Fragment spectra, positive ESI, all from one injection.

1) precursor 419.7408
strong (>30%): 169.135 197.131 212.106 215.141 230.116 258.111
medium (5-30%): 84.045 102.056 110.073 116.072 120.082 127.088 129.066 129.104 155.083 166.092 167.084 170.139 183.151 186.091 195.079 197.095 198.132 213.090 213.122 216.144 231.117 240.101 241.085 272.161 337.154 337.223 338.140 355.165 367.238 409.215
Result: Low-mass fragments fit 169.135 C9H17N2O+, 127.088 C6H11N2O+, 116.072 C5H10NO2+, 102.056 C4H8NO2+, 84.045 C4H6NO+. Formula: undetermined. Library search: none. RT 3.5 min.

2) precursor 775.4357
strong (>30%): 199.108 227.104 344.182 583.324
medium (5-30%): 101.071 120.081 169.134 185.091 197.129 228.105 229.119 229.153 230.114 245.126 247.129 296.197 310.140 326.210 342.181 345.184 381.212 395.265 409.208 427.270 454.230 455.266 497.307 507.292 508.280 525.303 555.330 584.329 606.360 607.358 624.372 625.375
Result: Ion formula probably C40H60N6NaO8+. Another ion of the same compound would help confirm this. Confidence 0.72. RT 4.3 min.
Fragment ions: m/z 169.134 C9H17N2O+; m/z 120.081 C8H10N+; m/z 101.071 C4H9N2O+

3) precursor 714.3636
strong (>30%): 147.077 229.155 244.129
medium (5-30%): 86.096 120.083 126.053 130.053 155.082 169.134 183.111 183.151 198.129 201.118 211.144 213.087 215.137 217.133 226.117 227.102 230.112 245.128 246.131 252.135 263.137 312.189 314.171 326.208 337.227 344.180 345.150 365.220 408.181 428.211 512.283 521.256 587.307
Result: Low-mass fragments fit 86.096 C5H12N+. Formula: undetermined. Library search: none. RT 4.1 min.

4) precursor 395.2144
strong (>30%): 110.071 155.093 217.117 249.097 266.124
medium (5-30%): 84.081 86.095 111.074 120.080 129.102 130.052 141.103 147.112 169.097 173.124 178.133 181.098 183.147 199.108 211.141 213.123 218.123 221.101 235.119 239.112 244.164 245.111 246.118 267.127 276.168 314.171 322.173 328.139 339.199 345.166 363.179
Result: Low-mass fragments fit 86.095 C5H12N+, 84.081 C5H10N+. Formula: undetermined. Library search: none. RT 2.7 min.

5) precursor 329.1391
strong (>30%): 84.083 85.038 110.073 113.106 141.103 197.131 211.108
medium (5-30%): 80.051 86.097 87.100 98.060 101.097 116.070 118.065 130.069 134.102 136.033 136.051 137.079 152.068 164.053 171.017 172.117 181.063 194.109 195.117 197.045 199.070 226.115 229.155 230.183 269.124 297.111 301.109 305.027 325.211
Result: Precursor loses C2H4 to 301.109, CH4O to 297.111. Low-mass fragments fit 116.070 C5H10NO2+, 113.106 C6H13N2+, 86.097 C5H12N+, 85.038 C3H5N2O+, 80.051 C5H6N+. Often a marker: 86.097 (leucine or isoleucine immonium); isomers are possible. Formula: undetermined. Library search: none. RT 2.1 min.

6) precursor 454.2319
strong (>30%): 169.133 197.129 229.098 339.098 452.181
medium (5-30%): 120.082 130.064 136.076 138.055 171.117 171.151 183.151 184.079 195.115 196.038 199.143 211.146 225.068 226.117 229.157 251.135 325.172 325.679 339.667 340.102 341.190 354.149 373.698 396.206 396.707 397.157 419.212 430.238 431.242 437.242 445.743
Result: Formula candidates: C25H32N3O5+, score 0.09. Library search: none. RT 4.2 min.

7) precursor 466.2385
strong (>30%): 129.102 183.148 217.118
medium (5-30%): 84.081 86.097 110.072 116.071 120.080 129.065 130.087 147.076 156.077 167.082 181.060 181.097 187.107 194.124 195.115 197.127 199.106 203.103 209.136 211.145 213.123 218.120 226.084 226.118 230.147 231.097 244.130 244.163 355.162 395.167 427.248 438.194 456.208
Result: Low-mass fragments fit 116.071 C5H10NO2+, 86.097 C5H12N+, 84.081 C5H10N+. Often a marker: 86.097 (leucine or isoleucine immonium), 84.081 (lysine or pipecolate immonium); isomers are possible. Formula: undetermined. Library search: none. RT 2.7 min.

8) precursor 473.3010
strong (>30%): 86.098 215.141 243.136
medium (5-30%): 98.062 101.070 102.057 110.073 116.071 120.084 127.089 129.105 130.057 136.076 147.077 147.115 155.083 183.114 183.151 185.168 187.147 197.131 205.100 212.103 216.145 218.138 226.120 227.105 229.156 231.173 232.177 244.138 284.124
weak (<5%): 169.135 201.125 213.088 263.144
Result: Ion C22H41N4O7+, likely [M+H]+ of C22H40N4O7; structure open. Confidence 0.89. RT 3.4 min.
Fragment ions: m/z 284.124 C12H18N3O5+; m/z 213.088 C9H13N2O4+; m/z 212.103 C9H14N3O3+; m/z 201.125 C9H17N2O3+; m/z 187.147 C14H19+; m/z 183.151 C10H19N2O+; m/z 183.114 C9H15N2O2+; m/z 169.135 C9H17N2O+; m/z 155.083 C7H11N2O2+; m/z 147.115 C6H15N2O2+; m/z 147.077 C5H11N2O3+; m/z 136.076 C8H10NO+; m/z 116.071 C5H10NO2+; m/z 101.070 C4H9N2O+; m/z 98.062 C5H8NO+; m/z 86.098 C5H12N+

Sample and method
Source given for the study: environmental samples
Acquired on: maXis
Preparation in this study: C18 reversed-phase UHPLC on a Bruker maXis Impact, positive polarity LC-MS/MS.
Setting: cave
Material: bacterial isolate
Title: Cave Bacteria Metabolic Profiling
